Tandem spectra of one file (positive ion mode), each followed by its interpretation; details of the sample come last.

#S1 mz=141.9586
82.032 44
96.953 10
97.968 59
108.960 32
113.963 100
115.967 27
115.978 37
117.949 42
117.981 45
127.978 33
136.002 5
Losses from the precursor: CO to 113.963, CO2 to 97.968. Elutes at 416 s.

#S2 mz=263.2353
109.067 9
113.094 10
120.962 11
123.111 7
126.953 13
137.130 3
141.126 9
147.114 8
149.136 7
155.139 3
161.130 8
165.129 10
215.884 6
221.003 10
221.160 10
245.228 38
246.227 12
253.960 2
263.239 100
Best ion formula, uncertain: C18H31O+. A better scan would help confirm this. Elutes at 417 s.

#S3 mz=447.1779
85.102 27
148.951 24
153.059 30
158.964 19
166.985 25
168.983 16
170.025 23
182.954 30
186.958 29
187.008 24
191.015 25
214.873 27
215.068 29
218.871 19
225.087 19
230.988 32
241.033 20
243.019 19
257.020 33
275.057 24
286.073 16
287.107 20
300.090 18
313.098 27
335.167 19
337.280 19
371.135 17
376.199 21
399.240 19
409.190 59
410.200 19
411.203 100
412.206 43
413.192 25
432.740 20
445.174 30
Losses from the precursor: H2S to 413.192, HCl to 411.203. By mass alone: 85.102 C6H13+. Elutes at 419 s.

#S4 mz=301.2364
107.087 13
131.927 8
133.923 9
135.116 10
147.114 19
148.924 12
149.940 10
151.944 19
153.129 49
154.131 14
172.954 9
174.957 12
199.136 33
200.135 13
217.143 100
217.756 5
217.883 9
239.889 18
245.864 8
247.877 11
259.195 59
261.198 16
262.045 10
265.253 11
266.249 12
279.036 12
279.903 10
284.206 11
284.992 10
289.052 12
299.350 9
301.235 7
C17H33O4+; most likely C17H32O4 as [M+H]+. No structure assigned. Much of the strong signal is not assigned to this ion. Elutes at 424 s.

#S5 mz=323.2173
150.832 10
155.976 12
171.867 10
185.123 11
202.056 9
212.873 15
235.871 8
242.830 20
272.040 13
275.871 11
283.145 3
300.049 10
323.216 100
Best ion formula, uncertain: C17H32NaO4+. This ion alone may not settle the call. Elutes at 424 s.

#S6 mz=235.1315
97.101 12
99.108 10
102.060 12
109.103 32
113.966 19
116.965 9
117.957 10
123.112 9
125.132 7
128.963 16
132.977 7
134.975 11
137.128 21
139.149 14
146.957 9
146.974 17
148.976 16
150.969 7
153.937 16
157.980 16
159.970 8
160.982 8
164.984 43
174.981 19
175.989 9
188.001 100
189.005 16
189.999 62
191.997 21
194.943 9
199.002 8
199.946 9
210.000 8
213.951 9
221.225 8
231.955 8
By mass alone: 139.149 C10H19+, 125.132 C9H17+, 109.103 C8H13+, 97.101 C7H13+. Elutes at 434 s.

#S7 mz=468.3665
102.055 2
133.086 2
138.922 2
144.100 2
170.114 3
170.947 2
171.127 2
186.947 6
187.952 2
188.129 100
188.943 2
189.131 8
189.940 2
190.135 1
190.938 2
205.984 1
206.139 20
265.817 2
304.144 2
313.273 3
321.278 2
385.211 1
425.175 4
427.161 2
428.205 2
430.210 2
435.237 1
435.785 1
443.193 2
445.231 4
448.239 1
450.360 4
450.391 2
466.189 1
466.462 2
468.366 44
Formula candidates: C27H50NO5+ 0.41. Elutes at 434 s.

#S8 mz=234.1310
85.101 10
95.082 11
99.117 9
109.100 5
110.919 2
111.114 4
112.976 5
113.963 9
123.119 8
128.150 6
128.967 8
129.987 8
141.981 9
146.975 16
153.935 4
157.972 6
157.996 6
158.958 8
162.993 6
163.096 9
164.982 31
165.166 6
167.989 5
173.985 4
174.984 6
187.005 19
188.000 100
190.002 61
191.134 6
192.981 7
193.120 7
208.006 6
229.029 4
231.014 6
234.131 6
By mass alone: 123.119 C9H15+, 99.117 C7H15+, 85.101 C6H13+. Elutes at 435 s.

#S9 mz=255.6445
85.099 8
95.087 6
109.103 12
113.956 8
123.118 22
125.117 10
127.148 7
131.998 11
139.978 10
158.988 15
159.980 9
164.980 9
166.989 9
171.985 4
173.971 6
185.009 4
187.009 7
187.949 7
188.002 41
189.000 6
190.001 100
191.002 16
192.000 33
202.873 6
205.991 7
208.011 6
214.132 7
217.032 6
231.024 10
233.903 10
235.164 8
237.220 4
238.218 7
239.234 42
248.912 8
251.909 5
Unassigned. Elutes at 436 s.

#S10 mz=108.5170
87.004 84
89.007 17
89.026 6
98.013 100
Likely inorganic or metal-containing ion. A better scan would help confirm this. Elutes at 436 s.

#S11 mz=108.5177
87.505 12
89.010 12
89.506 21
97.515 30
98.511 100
Likely inorganic or metal-containing ion. A better scan would help confirm this. Elutes at 441 s.

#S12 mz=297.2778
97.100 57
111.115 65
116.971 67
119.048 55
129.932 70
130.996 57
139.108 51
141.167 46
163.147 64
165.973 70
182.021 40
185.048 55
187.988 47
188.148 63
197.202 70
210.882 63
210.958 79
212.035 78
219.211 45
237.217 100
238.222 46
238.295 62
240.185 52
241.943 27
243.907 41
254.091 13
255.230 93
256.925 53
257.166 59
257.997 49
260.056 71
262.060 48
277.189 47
Best ion formula, uncertain: C19H37O2+. Much of the strong signal is not assigned to this ion. Elutes at 441 s.

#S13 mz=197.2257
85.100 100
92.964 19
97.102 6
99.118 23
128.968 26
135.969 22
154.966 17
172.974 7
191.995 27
Best ion formula, uncertain: C14H29+. Elutes at 442 s.
Assigned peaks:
  99.118 C7H15+ loss of C7H14
  97.102 C7H13+
  85.100 C6H13+

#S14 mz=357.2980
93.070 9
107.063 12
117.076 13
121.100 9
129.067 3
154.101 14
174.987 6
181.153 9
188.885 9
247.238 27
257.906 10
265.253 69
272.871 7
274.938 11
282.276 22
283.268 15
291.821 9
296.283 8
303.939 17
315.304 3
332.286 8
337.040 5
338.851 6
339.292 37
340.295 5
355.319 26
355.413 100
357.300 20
Best ion formula, uncertain: C21H41O4+. Much of the strong signal is not assigned to this ion. Elutes at 445 s.

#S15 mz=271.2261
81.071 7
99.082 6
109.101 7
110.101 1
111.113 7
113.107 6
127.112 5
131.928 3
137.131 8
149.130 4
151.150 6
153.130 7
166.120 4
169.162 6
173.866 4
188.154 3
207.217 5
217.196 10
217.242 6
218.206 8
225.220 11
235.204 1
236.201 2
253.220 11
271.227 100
Best ion formula, uncertain: C16H31O3+. Elutes at 451 s.

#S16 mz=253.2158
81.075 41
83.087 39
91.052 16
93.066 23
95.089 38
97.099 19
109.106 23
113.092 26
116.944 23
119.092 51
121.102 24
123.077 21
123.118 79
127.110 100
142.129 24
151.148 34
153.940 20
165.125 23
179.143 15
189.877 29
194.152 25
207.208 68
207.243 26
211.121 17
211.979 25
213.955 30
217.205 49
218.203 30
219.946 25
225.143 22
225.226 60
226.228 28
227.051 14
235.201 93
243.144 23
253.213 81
Best ion formula, uncertain: C16H29O2+. Much of the strong signal is not assigned to this ion. Elutes at 454 s.

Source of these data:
Mass spectrometer: maXis
Preparation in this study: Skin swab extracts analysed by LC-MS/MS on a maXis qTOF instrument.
Sample: run type: standard; material: Aveeno body product (lotion)
Dataset: skin swabs
Accession: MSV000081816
